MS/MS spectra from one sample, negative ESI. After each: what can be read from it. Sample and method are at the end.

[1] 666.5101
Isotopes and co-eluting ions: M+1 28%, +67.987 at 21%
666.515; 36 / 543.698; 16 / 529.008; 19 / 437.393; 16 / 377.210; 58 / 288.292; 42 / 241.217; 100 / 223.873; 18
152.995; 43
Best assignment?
Formula candidates: C35H73NO8P-, score 0.12. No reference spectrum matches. Eluted at 15.5 min. Collision energy 25.

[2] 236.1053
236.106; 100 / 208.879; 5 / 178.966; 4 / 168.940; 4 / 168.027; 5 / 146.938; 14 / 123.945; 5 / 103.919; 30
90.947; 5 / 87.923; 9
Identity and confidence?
Reads as inorganic or metal-containing ion. A better scan would help confirm this. The spectrum may be mixed. Eluted at 15.5 min. Collision energy 25.

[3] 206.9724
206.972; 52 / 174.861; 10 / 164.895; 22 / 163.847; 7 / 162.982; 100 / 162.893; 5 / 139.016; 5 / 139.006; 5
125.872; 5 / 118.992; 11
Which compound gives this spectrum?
Reads as inorganic or metal-containing ion. Eluted at 15.5 min. Collision energy 25.

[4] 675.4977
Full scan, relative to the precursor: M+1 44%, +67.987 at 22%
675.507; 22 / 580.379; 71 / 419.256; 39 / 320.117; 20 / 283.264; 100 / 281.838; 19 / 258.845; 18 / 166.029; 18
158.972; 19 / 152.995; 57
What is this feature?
Probably PA 34:0, C37H73O8P, as [M-H]-. Eluted at 15.5 min. Collision energy 25.

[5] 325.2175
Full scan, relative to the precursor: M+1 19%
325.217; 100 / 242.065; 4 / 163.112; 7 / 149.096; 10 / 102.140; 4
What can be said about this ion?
Tentative composition C22H29O2-. Eluted at 15.5 min. Collision energy 25.
Peak assignments: 149.096 C10H13O- (loss of C12H16O); 163.112 C11H15O- (loss of C11H14O); 325.217 precursor

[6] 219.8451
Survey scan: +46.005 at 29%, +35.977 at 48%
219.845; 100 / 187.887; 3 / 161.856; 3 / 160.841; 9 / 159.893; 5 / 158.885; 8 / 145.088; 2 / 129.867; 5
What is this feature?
Reads as inorganic or metal-containing ion. Eluted at 15.5 min. Collision energy 25.

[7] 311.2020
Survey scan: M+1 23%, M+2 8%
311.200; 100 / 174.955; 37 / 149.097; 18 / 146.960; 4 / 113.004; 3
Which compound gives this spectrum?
Tentative composition C21H27O2-. Eluted at 15.5 min. Collision energy 25.

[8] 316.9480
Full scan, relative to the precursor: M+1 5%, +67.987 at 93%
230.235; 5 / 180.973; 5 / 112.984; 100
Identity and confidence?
Reads as inorganic or metal-containing ion. Eluted at 15.5 min. Collision energy 25.

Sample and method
Acquired on: Thermo Q Exactive Orbitrap
Preparation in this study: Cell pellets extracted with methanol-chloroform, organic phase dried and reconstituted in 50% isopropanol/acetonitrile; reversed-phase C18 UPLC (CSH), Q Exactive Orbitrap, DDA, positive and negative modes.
Sample metadata: method: negative ion mode; run type: pooled QC; sample source: Renal cancer cells (RCC4) Factor Value[Ion; chromatography: Reversed phase; ACQUITY UPLC CSH C18 (150 x 2.1mm,1.7um)
Study: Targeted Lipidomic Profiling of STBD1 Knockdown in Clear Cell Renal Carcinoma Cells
